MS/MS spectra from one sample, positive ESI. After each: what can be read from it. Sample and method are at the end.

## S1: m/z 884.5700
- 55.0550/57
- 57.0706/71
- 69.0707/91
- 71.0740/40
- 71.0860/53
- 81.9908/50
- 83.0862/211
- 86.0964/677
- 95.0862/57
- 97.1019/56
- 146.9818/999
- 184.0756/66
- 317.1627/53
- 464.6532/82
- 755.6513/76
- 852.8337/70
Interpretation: Unassigned. RT 447 s.

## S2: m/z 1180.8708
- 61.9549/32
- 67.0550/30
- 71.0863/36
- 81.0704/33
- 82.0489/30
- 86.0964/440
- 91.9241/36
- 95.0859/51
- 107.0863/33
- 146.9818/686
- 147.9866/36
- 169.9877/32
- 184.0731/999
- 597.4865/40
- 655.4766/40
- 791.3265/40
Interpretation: No annotation. RT 405 s.

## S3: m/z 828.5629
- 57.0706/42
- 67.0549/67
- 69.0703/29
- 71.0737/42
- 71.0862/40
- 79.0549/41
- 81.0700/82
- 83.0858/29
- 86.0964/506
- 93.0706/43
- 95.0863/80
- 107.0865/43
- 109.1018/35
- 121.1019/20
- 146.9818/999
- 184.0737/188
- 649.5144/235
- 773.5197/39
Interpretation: Unknown. RT 437 s.

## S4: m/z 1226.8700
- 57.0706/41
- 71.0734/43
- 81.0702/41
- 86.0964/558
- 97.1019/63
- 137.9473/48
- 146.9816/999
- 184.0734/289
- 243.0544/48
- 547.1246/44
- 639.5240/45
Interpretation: Unknown. RT 453 s.

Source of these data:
Acquired on: Q Exactive
Preparation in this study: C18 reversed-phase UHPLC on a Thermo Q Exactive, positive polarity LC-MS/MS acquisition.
Method: C18 RP-UHPLC, positive mode, Q Exactive
Run type: pooled QC
Data set: ONR HumanStudy
Tags: Sleep
